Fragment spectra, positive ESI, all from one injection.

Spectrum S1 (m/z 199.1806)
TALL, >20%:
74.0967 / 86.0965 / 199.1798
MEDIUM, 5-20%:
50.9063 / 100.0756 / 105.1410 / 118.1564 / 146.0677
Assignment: Ion formula C11H23N2O+; adduct and structure open. This scan alone may not settle the call. tR 1.7 min.
Peaks:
199.1798: C11H23N2O+ precursor
100.0756: C5H10NO+
86.0965: C5H12N+
74.0967: C4H12N+

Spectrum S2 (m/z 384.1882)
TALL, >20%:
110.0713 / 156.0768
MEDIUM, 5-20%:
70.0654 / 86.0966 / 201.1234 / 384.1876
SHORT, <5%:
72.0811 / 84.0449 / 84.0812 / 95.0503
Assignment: [M+H]+ of C16H25N5O6; a weak lead is CC(C)C(NC(=O)C(N)CCC(=O)O)C(=O)NC(Cc1cnc[nH]1)C(=O)O or something close to it. tR 0.4 min.
Structure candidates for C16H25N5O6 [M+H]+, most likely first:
8% CC(C)C(N)C(=O)NC(CCC(=O)O)C(=O)NC(Cc1cnc[nH]1)C(=O)O
3% CC(C)C(NC(=O)C(N)CCC(=O)O)C(=O)NC(Cc1cnc[nH]1)C(=O)O
89% not listed
Peaks:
384.1876: C16H26N5O6+ precursor
201.1234: C9H17N2O3+
156.0768: C6H10N3O2+
110.0713: C5H8N3+
86.0966: C5H12N+
70.0654: C4H8N+

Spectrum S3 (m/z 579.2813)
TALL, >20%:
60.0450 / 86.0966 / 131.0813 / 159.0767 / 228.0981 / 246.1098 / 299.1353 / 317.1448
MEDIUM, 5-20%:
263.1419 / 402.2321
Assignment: C23H43N6O9S+; most likely C23H42N6O9S as [M+H]+. No structure assigned. Likely class: Polypeptides. tR 2.4 min.
Peaks:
317.1448: C12H21N4O6+
299.1353: C12H19N4O5+
228.0981: C9H14N3O4+
159.0767: C6H11N2O3+
131.0813: C5H11N2O2+
86.0966: C5H12N+
60.0450: C2H6NO+

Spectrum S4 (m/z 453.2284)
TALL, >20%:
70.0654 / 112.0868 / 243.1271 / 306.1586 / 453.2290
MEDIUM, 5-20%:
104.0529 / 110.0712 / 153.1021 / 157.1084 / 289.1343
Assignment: [M+H]+ of C20H32N6O4S; a weak lead is Arg-Met-Phe, CSCCC(NC(=O)C(N)CCCN=C(N)N)C(=O)NC(Cc1ccccc1)C(=O)O or something close to it. Likely class: Polypeptides. tR 2.1 min.
Structure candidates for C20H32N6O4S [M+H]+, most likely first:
53% Arg-Met-Phe, CSCCC(NC(=O)C(N)CCCN=C(N)N)C(=O)NC(Cc1ccccc1)C(=O)O
47% not listed
Peaks:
453.2290: C20H33N6O4S+ precursor
243.1271: C10H19N4OS+
157.1084: C6H13N4O+
153.1021: C8H13N2O+
112.0868: C5H10N3+
110.0712: C5H8N3+
104.0529: C4H10NS+
70.0654: C4H8N+

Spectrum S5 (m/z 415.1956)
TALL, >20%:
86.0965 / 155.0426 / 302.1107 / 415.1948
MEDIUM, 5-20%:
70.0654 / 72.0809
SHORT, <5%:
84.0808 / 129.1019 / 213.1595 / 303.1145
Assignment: C19H28N4NaO5+; most likely C19H28N4O5 as [M+Na]+. No structure assigned. Likely class: Polypeptides. tR 3.0 min.
Peaks:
415.1948: C19H28N4NaO5+ precursor
302.1107: C13H17N3NaO4+
155.0426: C4H8N2NaO3+
129.1019: C6H13N2O+
86.0965: C5H12N+
72.0809: C4H10N+
70.0654: C4H8N+

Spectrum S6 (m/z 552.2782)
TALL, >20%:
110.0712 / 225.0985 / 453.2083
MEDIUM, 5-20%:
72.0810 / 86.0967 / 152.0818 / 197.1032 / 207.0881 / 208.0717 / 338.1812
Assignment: Best ion formula, uncertain: C24H38N7O8+. Likely class: Polypeptides. tR 2.2 min.
Peaks:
453.2083: C19H29N6O7+
225.0985: C9H13N4O3+
208.0717: C9H10N3O3+
207.0881: C9H11N4O2+
197.1032: C8H13N4O2+
152.0818: C7H10N3O+
110.0712: C5H8N3+
86.0967: C5H12N+
72.0810: C4H10N+

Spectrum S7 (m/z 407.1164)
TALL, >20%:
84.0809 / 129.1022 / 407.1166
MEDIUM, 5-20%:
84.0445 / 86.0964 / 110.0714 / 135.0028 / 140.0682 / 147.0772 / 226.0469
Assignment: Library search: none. No formula scored well. By mass alone: 129.1022 C6H13N2O+, 86.0964 C5H12N+, 84.0809 C5H10N+, 84.0445 C4H6NO+. Possible markers: 86.0964 (leucine or isoleucine immonium), 84.0809 (lysine or pipecolate immonium), 84.0445 (glutamate or glutamine fragment). tR 0.3 min.

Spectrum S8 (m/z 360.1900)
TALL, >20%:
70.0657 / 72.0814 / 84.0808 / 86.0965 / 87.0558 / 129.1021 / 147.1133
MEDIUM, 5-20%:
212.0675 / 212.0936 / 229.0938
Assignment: [M+H]+ of C14H25N5O6; a weak lead is Asn-Asn-Ile, CCC(C)C(NC(=O)C(CC(N)=O)NC(=O)C(N)CC(N)=O)C(=O)O or something close to it. Likely class: Polypeptides. tR 0.6 min.
Structure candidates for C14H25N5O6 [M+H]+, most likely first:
21% Asn-Asn-Ile, CCC(C)C(NC(=O)C(CC(N)=O)NC(=O)C(N)CC(N)=O)C(=O)O
6% Asn-Asn-Leu, CC(C)CC(NC(=O)C(CC(N)=O)NC(=O)C(N)CC(N)=O)C(=O)O
73% not listed
Peaks:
229.0938: C8H13N4O4+
212.0936: C11H10N5+
212.0675: C8H10N3O4+
147.1133: C6H15N2O2+
129.1021: C6H13N2O+
87.0558: C3H7N2O+
86.0965: C5H12N+
84.0808: C5H10N+
72.0814: C4H10N+
70.0657: C4H8N+

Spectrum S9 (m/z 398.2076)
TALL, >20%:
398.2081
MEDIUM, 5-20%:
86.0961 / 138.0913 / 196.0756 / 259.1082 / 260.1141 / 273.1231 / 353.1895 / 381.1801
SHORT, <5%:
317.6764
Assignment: Best ion formula, uncertain: C22H28N3O4+. tR 3.3 min.
Peaks:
398.2081: C22H28N3O4+ precursor
381.1801: C22H25N2O4+
273.1231: C15H17N2O3+
259.1082: C14H15N2O3+
196.0756: C13H10NO+
138.0913: C8H12NO+
86.0961: C5H12N+

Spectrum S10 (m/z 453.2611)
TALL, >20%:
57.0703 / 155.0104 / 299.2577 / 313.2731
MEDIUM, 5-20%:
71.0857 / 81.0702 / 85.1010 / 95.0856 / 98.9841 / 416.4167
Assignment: C21H42O8P+; most likely C21H41O8P as [M+H]+. No structure assigned. Likely class: Glycerophospholipids. This scan alone may not settle the call. tR 6.1 min.
Peaks:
313.2731: C19H37O3+
299.2577: C18H35O3+
155.0104: C3H8O5P+
98.9841: H4O4P+
95.0856: C7H11+
85.1010: C6H13+
81.0702: C6H9+
71.0857: C5H11+
57.0703: C4H9+

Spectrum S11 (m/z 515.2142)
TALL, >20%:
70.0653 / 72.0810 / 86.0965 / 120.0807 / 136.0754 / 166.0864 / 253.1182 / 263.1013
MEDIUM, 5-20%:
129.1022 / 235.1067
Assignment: C25H31N4O8+; most likely C25H30N4O8 as [M+H]+. No structure assigned. Likely class: Polypeptides. tR 2.8 min.
Structure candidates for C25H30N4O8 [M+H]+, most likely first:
20% NC(Cc1ccccc1)C(=O)NC(CC(=O)O)C(=O)NC(CO)C(=O)NC(Cc1ccccc1)C(=O)O (in silico)
80% not listed
Peaks:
253.1182: C12H17N2O4+
235.1067: C12H15N2O3+
166.0864: C9H12NO2+
136.0754: C8H10NO+
129.1022: C6H13N2O+
120.0807: C8H10N+
86.0965: C5H12N+
72.0810: C4H10N+
70.0653: C4H8N+

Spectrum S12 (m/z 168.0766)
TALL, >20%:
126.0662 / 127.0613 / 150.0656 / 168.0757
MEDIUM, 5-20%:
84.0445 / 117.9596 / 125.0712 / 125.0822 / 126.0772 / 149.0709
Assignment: C7H10N3O2+; most likely C7H9N3O2 as [M+H]+. No structure assigned. tR 11.7 min.
Peaks:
168.0757: C7H10N3O2+ precursor
150.0656: C7H8N3O+
126.0662: C5H8N3O+
125.0712: C6H9N2O+
84.0445: C4H6NO+

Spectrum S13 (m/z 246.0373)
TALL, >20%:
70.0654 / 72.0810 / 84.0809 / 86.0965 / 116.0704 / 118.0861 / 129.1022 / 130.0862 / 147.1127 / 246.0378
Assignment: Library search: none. No formula scored well. tR 0.5 min.

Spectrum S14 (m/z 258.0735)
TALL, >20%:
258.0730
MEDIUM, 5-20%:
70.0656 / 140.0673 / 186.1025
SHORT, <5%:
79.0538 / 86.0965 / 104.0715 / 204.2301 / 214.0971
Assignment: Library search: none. No formula scored well. By mass alone: 86.0965 C5H12N+, 79.0538 C6H7+, 70.0656 C4H8N+. Possible markers: 86.0965 (leucine or isoleucine immonium), 70.0656 (proline immonium). tR 2.9 min.

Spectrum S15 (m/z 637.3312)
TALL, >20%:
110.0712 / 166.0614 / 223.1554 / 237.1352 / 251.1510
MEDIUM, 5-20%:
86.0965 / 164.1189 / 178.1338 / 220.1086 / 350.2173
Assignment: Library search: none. No formula scored well. By mass alone: 110.0712 C5H8N3+, 86.0965 C5H12N+. Possible markers: 110.0712 (histidine immonium). tR 2.0 min.

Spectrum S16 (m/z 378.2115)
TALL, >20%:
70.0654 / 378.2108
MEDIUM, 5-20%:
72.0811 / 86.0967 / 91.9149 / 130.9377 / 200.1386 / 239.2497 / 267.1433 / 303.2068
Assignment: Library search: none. No formula scored well. By mass alone: 86.0967 C5H12N+, 72.0811 C4H10N+, 70.0654 C4H8N+. Possible markers: 86.0967 (leucine or isoleucine immonium), 70.0654 (proline immonium). tR 2.0 min.

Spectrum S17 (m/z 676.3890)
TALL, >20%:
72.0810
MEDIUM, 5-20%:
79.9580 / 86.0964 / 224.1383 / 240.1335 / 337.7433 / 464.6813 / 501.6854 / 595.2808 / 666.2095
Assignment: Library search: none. No formula scored well. By mass alone: 86.0964 C5H12N+, 72.0810 C4H10N+. tR 2.9 min.

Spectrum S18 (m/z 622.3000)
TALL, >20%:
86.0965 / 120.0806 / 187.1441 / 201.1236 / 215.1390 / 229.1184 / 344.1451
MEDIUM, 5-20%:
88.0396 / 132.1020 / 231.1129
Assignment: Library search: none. No formula scored well. By mass alone: 132.1020 C6H14NO2+, 120.0806 C8H10N+, 88.0396 C3H6NO2+, 86.0965 C5H12N+. Possible markers: 120.0806 (phenylalanine immonium), 86.0965 (leucine or isoleucine immonium). tR 3.6 min.

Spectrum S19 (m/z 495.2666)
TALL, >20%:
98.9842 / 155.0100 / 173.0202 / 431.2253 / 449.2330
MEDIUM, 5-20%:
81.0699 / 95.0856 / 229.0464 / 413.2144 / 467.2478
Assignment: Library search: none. No formula scored well. By mass alone: 95.0856 C7H11+, 81.0699 C6H9+. tR 6.7 min.

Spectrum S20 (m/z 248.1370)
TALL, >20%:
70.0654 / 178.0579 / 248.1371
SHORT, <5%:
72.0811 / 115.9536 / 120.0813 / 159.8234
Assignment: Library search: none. No formula scored well. By mass alone: 120.0813 C8H10N+, 72.0811 C4H10N+, 70.0654 C4H8N+. Possible markers: 70.0654 (proline immonium). tR 2.7 min.

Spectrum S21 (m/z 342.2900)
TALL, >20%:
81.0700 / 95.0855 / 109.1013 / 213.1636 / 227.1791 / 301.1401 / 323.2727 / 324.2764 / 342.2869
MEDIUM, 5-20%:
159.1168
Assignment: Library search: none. No formula scored well. By mass alone: 159.1168 C12H15+, 109.1013 C8H13+, 95.0855 C7H11+, 81.0700 C6H9+. tR 6.7 min.

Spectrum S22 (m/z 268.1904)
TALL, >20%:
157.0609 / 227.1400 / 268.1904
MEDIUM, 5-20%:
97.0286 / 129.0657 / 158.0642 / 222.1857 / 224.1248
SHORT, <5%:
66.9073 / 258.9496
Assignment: Ion formula C15H26NO3+; adduct and structure open. This scan alone may not settle the call. Much of the strong signal is not assigned to this ion. tR 5.4 min.

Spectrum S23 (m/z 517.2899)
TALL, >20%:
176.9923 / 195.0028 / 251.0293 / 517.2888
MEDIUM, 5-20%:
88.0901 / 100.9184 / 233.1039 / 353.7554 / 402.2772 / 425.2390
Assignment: Tentatively the lipid LPG O-18:2 (C24H47O8P, [M+Na]+). tR 6.8 min.
Peaks:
517.2888: C24H47NaO8P+ precursor
251.0293: C6H13NaO7P+
195.0028: C3H9NaO6P+
176.9923: C3H7NaO5P+

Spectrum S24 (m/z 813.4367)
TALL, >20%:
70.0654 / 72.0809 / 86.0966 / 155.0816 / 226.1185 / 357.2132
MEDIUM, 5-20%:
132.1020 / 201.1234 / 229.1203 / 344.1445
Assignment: Best ion formula, uncertain: C36H61N8O13+. tR 3.2 min.
Peaks:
229.1203: C11H13N6+
226.1185: C10H16N3O3+
201.1234: C9H17N2O3+
155.0816: C7H11N2O2+
132.1020: C6H14NO2+
86.0966: C5H12N+
72.0809: C4H10N+
70.0654: C4H8N+

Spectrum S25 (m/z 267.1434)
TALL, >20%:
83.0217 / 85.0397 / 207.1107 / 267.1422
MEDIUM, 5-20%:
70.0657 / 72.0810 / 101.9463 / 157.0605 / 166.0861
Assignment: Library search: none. No formula scored well. By mass alone: 157.0605 C6H9N2O3+, 85.0397 C3H5N2O+, 72.0810 C4H10N+, 70.0657 C4H8N+. tR 2.0 min.

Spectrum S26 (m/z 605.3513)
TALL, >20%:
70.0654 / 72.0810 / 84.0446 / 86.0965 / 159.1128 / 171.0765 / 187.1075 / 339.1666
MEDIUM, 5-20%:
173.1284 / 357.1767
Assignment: C26H49N6O10+; most likely C26H48N6O10 as [M+H]+. No structure assigned. tR 2.8 min.
Peaks:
187.1075: C8H15N2O3+
173.1284: C8H17N2O2+
171.0765: C7H11N2O3+
159.1128: C7H15N2O2+
86.0965: C5H12N+
84.0446: C4H6NO+
72.0810: C4H10N+
70.0654: C4H8N+

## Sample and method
Species: Rattus norvegicus
MS platform: Q Exactive
Setting: site NY
Method: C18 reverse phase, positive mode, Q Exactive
Material: cecum
Extract: 50% MeOH
Project: CMI - SEED - Cecum Metabolomics
